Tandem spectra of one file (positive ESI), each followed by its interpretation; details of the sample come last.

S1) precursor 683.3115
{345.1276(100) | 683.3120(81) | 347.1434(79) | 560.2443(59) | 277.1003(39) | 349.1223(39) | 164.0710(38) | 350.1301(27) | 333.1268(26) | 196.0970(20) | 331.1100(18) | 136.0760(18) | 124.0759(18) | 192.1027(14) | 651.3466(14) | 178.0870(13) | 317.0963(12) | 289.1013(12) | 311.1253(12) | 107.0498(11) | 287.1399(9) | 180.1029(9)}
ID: Low-mass fragments fit 136.0760 C8H10NO+, 124.0759 C7H10NO+, 107.0498 C7H7O+. Often a marker: 136.0760 (tyrosine immonium); isomers are possible. Tentative formulas, best first: C29H48N4NaO13+ (96% of fragment height). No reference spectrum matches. It comes off at 7.7 min.

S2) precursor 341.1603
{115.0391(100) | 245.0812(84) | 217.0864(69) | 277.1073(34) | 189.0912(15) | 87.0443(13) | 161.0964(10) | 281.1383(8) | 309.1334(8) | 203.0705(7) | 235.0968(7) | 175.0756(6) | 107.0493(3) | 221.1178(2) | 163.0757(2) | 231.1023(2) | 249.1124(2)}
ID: Low-mass fragments fit 115.0391 C5H7O3+, 87.0443 C4H7O2+. Tentative formulas, best first: C17H25O7+ (82% of fragment height). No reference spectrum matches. It comes off at 7.7 min.

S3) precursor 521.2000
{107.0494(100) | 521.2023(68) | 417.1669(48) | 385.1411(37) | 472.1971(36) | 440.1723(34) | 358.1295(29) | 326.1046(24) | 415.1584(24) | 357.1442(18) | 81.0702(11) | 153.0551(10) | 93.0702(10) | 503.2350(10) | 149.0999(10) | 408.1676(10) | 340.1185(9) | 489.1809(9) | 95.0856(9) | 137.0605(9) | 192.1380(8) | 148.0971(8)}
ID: Best ion formula, uncertain: C24H34NaO11+. Another ion of the same compound would help confirm this. It comes off at 7.8 min.

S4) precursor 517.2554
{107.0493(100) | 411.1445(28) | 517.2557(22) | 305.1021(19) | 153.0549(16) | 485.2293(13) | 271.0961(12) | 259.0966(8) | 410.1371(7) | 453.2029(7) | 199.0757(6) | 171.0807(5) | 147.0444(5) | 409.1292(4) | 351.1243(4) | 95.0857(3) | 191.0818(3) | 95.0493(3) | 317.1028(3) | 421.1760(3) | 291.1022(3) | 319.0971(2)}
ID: Precursor loses CH4O to 485.2293. Low-mass fragments fit 153.0549 C8H9O3+, 107.0493 C7H7O+. No confident formula. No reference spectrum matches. It comes off at 7.8 min.

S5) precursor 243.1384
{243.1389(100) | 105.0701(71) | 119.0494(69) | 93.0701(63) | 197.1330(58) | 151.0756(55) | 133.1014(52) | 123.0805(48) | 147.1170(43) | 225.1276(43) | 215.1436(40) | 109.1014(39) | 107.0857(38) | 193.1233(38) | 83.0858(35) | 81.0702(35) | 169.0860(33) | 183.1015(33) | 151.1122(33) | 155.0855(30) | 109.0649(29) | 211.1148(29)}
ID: Best ion formula, uncertain: C16H19O2+. This scan alone may not settle the call. Estimated probability 0.89. It comes off at 7.7 min.
Assigned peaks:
  m/z 243.1389 precursor
  m/z 225.1276 C16H17O+ (H2O lost)
  m/z 215.1436 C15H19O+ (CO lost)
  m/z 197.1330 C15H17+ (CH2O2 lost)
  m/z 193.1233 C12H17O2+ (C4H2 lost)
  m/z 155.0855 C12H11+ (C4H8O2 lost)
  m/z 151.1122 C10H15O+ (C6H4O lost)
  m/z 151.0756 C9H11O2+ (C7H8 lost)
  m/z 147.1170 C11H15+ (C5H4O2 lost)
  m/z 133.1014 C10H13+
  m/z 123.0805 C8H11O+
  m/z 119.0494 C8H7O+
  m/z 109.1014 C8H13+
  m/z 109.0649 C7H9O+
  m/z 107.0857 C8H11+
  m/z 105.0701 C8H9+
  m/z 93.0701 C7H9+
  m/z 83.0858 C6H11+
  m/z 81.0702 C6H9+

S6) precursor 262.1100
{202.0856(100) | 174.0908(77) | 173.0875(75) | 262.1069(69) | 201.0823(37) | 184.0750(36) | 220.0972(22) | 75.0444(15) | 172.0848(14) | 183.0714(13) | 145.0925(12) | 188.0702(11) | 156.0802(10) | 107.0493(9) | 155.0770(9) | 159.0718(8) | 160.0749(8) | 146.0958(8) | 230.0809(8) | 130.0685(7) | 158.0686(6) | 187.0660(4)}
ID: Low-mass fragments fit 75.0444 C3H7O2+. No confident formula. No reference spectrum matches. It comes off at 7.8 min.

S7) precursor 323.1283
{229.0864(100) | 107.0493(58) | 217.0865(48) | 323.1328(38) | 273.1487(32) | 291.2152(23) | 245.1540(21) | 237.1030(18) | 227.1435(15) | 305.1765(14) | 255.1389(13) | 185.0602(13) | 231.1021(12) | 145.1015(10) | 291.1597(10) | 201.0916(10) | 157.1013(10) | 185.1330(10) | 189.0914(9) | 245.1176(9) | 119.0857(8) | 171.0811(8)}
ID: Best ion formula, uncertain: C20H19O4+. Estimated probability 0.80. It comes off at 7.7 min.
Assigned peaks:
  m/z 231.1021 C14H15O3+ (C6H4O lost)
  m/z 229.0864 C14H13O3+ (C6H6O lost)
  m/z 217.0865 C13H13O3+
  m/z 201.0916 C13H13O2+
  m/z 189.0914 C12H13O2+
  m/z 185.0602 C12H9O2+
  m/z 171.0811 C12H11O+
  m/z 157.1013 C12H13+
  m/z 145.1015 C11H13+
  m/z 119.0857 C9H11+
  m/z 107.0493 C7H7O+

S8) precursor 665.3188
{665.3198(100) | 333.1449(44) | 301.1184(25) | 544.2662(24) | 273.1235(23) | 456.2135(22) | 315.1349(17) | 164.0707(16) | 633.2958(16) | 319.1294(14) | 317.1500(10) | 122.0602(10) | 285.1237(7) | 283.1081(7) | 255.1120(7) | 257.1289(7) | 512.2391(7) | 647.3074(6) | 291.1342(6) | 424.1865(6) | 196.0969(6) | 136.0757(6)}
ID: Precursor loses H2O to 647.3074. Low-mass fragments fit 136.0757 C8H10NO+, 122.0602 C7H8NO+. Tentative formulas, best first: C35H45N4O9+ (91% of fragment height). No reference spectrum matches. It comes off at 7.9 min.

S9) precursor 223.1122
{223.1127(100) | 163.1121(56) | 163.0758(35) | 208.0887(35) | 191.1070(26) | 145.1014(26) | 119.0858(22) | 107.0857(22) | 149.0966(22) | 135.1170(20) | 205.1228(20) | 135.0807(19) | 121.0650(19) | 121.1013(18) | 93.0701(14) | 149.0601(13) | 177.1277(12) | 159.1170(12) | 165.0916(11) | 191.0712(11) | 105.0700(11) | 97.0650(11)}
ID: The ion is C16H15O+. It comes off at 7.6 min.

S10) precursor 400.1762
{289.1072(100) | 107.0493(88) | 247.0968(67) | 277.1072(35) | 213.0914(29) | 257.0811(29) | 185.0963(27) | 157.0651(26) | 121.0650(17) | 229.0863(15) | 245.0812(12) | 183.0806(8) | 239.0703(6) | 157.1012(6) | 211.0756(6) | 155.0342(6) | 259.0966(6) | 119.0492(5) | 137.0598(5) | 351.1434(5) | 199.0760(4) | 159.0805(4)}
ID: C22H26NO6+; most likely C22H22O6 as [M+NH4]+. No structure assigned. Estimated probability 0.84. It comes off at 8.0 min.
Assigned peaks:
  m/z 289.1072 C16H17O5+
  m/z 277.1072 C15H17O5+
  m/z 259.0966 C15H15O4+
  m/z 257.0811 C15H13O4+
  m/z 247.0968 C14H15O4+
  m/z 245.0812 C14H13O4+
  m/z 239.0703 C15H11O3+
  m/z 229.0863 C14H13O3+
  m/z 213.0914 C14H13O2+
  m/z 211.0756 C14H11O2+
  m/z 199.0760 C13H11O2+
  m/z 185.0963 C13H13O+
  m/z 183.0806 C13H11O+
  m/z 159.0805 C11H11O+
  m/z 157.1012 C12H13+
  m/z 157.0651 C11H9O+
  m/z 155.0342 C7H7O4+
  m/z 137.0598 C8H9O2+
  m/z 121.0650 C8H9O+
  m/z 119.0492 C8H7O+
  m/z 107.0493 C7H7O+

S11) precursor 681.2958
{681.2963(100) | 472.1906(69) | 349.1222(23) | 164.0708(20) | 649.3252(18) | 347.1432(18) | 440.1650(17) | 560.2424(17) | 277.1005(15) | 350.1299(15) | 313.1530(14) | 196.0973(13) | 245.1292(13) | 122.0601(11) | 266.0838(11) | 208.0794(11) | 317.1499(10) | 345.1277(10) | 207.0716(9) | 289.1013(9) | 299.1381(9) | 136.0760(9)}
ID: Low-mass fragments fit 136.0760 C8H10NO+, 122.0601 C7H8NO+. No confident formula. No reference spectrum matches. It comes off at 8.0 min.

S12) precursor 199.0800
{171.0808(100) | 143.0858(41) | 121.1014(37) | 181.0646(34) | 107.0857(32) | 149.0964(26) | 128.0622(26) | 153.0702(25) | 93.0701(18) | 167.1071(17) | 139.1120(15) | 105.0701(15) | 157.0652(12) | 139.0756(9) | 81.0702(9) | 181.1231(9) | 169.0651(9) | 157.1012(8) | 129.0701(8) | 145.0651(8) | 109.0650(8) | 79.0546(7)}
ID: Low-mass fragments fit 167.1071 C10H15O2+, 149.0964 C10H13O+, 139.1120 C9H15O+, 121.1014 C9H13+, 109.0650 C7H9O+, 107.0857 C8H11+, 105.0701 C8H9+, 93.0701 C7H9+, 81.0702 C6H9+, 79.0546 C6H7+. No confident formula. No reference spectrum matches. It comes off at 7.8 min.

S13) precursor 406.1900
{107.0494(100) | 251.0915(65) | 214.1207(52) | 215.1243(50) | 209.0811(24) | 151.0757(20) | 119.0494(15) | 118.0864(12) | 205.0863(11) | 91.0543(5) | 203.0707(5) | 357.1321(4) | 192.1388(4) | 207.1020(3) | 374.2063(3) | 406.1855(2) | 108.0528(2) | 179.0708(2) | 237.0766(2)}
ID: Low-mass fragments fit 151.0757 C9H11O2+, 118.0864 C5H12NO2+, 107.0494 C7H7O+. No confident formula. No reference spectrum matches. It comes off at 7.8 min.

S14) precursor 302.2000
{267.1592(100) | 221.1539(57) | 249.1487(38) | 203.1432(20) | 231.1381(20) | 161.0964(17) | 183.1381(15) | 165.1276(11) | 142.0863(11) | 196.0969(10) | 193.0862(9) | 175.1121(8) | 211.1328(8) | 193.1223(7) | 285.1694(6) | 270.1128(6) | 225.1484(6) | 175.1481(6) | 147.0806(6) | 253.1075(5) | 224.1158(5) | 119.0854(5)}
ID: Low-mass fragments fit 165.1276 C11H17O+. No confident formula. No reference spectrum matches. It comes off at 7.9 min.

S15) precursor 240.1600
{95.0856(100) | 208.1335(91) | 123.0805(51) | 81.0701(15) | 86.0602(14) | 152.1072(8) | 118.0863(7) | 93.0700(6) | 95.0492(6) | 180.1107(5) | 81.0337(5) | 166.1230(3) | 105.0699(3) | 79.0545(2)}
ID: C13H22NO3+; most likely C13H21NO3 as [M+H]+. No structure assigned. Estimated probability 0.74. It comes off at 7.9 min.
Assigned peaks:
  m/z 208.1335 C12H18NO2+ (CH4O lost)
  m/z 152.1072 C9H14NO+ (C4H8O2 lost)
  m/z 123.0805 C8H11O+
  m/z 118.0863 C5H12NO2+
  m/z 95.0856 C7H11+
  m/z 95.0492 C6H7O+
  m/z 93.0700 C7H9+
  m/z 86.0602 C4H8NO+
  m/z 81.0701 C6H9+
  m/z 81.0337 C5H5O+

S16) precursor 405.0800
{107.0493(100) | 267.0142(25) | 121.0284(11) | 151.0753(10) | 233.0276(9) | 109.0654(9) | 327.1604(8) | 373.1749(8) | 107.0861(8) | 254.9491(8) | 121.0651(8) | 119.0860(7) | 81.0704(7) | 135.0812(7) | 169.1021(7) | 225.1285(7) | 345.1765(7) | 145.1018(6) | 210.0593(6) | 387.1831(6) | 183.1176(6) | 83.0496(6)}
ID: Low-mass fragments fit 169.1021 C13H13+, 145.1018 C11H13+, 135.0812 C9H11O+, 121.0651 C8H9O+, 119.0860 C9H11+, 109.0654 C7H9O+, 107.0861 C8H11+, 107.0493 C7H7O+, 83.0496 C5H7O+, 81.0704 C6H9+. Tentative formulas, best first: C17H18NaO10+ (75% of fragment height). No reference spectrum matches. It comes off at 7.8 min.

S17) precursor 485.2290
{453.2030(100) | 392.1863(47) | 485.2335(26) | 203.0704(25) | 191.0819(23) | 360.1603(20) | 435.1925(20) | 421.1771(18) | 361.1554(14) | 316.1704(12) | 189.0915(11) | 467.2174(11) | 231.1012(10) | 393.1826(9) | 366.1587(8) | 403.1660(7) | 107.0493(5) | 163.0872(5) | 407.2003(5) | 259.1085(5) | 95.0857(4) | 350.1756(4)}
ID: Best ion formula, uncertain: C26H33N2O7+. Estimated probability 0.75. It comes off at 7.7 min.
Assigned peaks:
  m/z 485.2335 precursor
  m/z 467.2174 C26H31N2O6+ (H2O lost)
  m/z 453.2030 C25H29N2O6+ (CH4O lost)
  m/z 435.1925 C25H27N2O5+ (CH6O2 lost)
  m/z 421.1771 C24H25N2O5+ (C2H8O2 lost)
  m/z 403.1660 C24H23N2O4+ (C2H10O3 lost)
  m/z 393.1826 C23H25N2O4+ (C3H8O3 lost)
  m/z 392.1863 C24H26NO4+ (C2H7NO3 lost)
  m/z 360.1603 C23H22NO3+
  m/z 350.1756 C22H24NO3+
  m/z 316.1704 C22H22NO+
  m/z 259.1085 C14H15N2O3+
  m/z 231.1012 C14H15O3+
  m/z 203.0704 C12H11O3+
  m/z 191.0819 C10H11N2O2+
  m/z 189.0915 C12H13O2+
  m/z 163.0872 C9H11N2O+
  m/z 107.0493 C7H7O+
  m/z 95.0857 C7H11+

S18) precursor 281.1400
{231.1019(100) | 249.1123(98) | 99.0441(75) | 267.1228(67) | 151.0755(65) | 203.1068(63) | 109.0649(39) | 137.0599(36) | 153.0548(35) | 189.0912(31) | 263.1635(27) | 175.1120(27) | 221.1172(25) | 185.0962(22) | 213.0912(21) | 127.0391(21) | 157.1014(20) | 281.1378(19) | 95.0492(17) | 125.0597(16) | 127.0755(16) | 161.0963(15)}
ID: C15H21O5+; most likely C15H20O5 as [M+H]+. No structure assigned. Estimated probability 0.89. It comes off at 7.9 min.
Assigned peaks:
  m/z 281.1378 precursor
  m/z 267.1228 C14H19O5+ (CH2 lost)
  m/z 249.1123 C14H17O4+ (CH4O lost)
  m/z 231.1019 C14H15O3+ (CH6O2 lost)
  m/z 221.1172 C13H17O3+ (C2H4O2 lost)
  m/z 213.0912 C14H13O2+ (CH8O3 lost)
  m/z 203.1068 C13H15O2+ (C2H6O3 lost)
  m/z 189.0912 C12H13O2+ (C3H8O3 lost)
  m/z 185.0962 C13H13O+ (C2H8O4 lost)
  m/z 175.1120 C12H15O+
  m/z 161.0963 C11H13O+
  m/z 157.1014 C12H13+
  m/z 153.0548 C8H9O3+
  m/z 151.0755 C9H11O2+
  m/z 137.0599 C8H9O2+
  m/z 127.0755 C7H11O2+
  m/z 127.0391 C6H7O3+
  m/z 125.0597 C7H9O2+
  m/z 109.0649 C7H9O+
  m/z 99.0441 C5H7O2+
  m/z 95.0492 C6H7O+

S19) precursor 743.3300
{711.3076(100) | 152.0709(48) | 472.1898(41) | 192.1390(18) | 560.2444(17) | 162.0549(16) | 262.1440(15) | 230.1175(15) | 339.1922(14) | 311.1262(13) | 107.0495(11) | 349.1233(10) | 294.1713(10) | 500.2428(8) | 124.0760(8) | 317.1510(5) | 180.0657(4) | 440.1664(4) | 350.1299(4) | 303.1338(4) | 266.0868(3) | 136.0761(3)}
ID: Low-mass fragments fit 152.0709 C8H10NO2+, 124.0760 C7H10NO+, 107.0495 C7H7O+. No confident formula. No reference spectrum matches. It comes off at 7.8 min.

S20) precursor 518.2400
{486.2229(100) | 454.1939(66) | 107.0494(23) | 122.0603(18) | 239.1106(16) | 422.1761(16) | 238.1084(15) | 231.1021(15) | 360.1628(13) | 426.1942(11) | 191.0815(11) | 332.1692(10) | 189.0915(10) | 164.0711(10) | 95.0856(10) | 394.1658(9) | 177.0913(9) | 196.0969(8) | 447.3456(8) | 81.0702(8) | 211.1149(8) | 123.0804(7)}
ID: Low-mass fragments fit 123.0804 C8H11O+, 122.0603 C7H8NO+, 107.0494 C7H7O+, 95.0856 C7H11+, 81.0702 C6H9+. No confident formula. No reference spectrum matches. It comes off at 8.0 min.

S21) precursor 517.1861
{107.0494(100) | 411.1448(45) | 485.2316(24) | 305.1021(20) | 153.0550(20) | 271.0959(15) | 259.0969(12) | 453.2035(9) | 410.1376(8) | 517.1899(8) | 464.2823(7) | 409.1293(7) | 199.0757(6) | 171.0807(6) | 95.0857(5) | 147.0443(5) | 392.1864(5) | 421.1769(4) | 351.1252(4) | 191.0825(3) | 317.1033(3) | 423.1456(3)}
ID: C30H29O8+; most likely C30H28O8 as [M+H]+. No structure assigned. Estimated probability 0.82. It comes off at 7.8 min.
Assigned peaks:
  m/z 517.1899 precursor
  m/z 411.1448 C23H23O7+
  m/z 409.1293 C23H21O7+
  m/z 305.1021 C16H17O6+
  m/z 271.0959 C16H15O4+
  m/z 259.0969 C15H15O4+
  m/z 199.0757 C13H11O2+
  m/z 171.0807 C12H11O+
  m/z 153.0550 C8H9O3+
  m/z 147.0443 C9H7O2+
  m/z 107.0494 C7H7O+
  m/z 95.0857 C7H11+

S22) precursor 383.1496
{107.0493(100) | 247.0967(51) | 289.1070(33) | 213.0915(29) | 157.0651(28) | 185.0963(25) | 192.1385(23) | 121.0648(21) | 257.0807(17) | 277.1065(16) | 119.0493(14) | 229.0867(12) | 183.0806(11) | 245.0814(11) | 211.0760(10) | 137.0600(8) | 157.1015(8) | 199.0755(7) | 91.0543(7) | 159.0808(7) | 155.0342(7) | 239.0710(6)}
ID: C22H23O6+; most likely C22H22O6 as [M+H]+. No structure assigned. Estimated probability 0.72. It comes off at 8.0 min.
Assigned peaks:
  m/z 289.1070 C16H17O5+ (C6H6O lost)
  m/z 277.1065 C15H17O5+
  m/z 257.0807 C15H13O4+
  m/z 247.0967 C14H15O4+
  m/z 245.0814 C14H13O4+
  m/z 239.0710 C15H11O3+
  m/z 229.0867 C14H13O3+
  m/z 213.0915 C14H13O2+
  m/z 211.0760 C14H11O2+
  m/z 199.0755 C13H11O2+
  m/z 185.0963 C13H13O+
  m/z 183.0806 C13H11O+
  m/z 159.0808 C11H11O+
  m/z 157.1015 C12H13+
  m/z 157.0651 C11H9O+
  m/z 155.0342 C7H7O4+
  m/z 137.0600 C8H9O2+
  m/z 121.0648 C8H9O+
  m/z 119.0493 C8H7O+
  m/z 107.0493 C7H7O+
  m/z 91.0543 C7H7+

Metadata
Source given for the study: environmental samples
Instrument: Q Exactive
Sample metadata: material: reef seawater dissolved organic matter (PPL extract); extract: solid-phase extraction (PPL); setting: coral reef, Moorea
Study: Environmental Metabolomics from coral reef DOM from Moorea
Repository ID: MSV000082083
